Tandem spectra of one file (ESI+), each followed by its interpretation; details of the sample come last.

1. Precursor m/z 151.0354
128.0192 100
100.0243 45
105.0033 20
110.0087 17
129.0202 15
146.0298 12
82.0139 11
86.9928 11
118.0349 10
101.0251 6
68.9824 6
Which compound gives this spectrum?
Reads as magnesium adduct ion (MgC5H7N2O2+). (p = 0.79). It comes off at 0.2 min.

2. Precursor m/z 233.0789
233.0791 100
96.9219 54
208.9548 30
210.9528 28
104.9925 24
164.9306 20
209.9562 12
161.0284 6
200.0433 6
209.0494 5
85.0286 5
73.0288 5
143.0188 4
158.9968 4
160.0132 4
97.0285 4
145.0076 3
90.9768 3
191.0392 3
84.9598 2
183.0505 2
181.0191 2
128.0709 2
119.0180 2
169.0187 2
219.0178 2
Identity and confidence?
Best ion formula, uncertain: C11H14NaO4+. This scan alone may not settle the call. It comes off at 0.2 min.

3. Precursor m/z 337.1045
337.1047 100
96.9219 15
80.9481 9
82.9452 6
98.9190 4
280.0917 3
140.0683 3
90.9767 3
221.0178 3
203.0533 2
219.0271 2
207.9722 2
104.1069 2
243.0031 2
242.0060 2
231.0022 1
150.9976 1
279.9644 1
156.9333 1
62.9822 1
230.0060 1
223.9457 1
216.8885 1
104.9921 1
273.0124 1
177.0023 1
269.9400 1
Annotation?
The ion is C18H18NaO5+. This ion alone may not settle the call. It comes off at 0.3 min.

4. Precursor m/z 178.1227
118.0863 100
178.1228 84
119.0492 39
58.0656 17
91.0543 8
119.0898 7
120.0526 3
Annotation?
The ion is C11H16NO+. It comes off at 0.3 min.

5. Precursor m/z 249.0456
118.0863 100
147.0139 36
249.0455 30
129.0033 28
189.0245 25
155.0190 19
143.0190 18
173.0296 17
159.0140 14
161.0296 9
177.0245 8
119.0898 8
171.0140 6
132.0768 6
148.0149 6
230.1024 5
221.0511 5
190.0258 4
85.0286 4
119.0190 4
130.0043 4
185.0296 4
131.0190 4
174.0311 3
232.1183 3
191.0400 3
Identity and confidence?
Ranked ion formulas (unconfirmed): C9H14ClN2O2S+ (46% of fragment height). Neutral losses: C2H4O2 to 189.0245. It comes off at 0.3 min.

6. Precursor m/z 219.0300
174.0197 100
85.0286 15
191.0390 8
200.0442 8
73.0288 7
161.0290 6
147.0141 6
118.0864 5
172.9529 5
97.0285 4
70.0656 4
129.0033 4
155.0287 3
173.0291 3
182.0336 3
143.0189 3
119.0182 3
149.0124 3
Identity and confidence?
Unknown. It comes off at 0.3 min.

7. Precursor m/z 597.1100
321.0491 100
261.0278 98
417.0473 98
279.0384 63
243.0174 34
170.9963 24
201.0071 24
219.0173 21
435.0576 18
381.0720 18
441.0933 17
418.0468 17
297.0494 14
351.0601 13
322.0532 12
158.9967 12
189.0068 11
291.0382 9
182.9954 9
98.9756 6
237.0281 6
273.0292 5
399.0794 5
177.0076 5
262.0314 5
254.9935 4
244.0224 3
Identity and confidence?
Neutral losses: C6H10O5 to 435.0576, C6H12O6 to 417.0473. It comes off at 0.3 min.

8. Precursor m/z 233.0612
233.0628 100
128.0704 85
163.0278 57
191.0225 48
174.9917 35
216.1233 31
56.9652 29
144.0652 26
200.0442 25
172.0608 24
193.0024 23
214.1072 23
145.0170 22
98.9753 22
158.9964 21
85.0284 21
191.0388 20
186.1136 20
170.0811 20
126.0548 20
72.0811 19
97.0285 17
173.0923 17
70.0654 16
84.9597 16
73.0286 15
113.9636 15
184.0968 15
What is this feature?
Fragments with one fitting formula: 173.0923 C7H13N2O3+, 97.0285 C5H5O2+, 73.0286 C3H5O2+, 72.0811 C4H10N+, 70.0654 C4H8N+. Often a marker: 70.0654 (proline immonium); isomers are possible. It comes off at 0.3 min.

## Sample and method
Organism or sample type: Homo sapiens
MS platform: Q Exactive
Sample metadata: extract: ethanol-water (9:1); material: oral cavity swab; time: day 1; method: C18 reverse phase, positive ESI, Q Exactive
Repository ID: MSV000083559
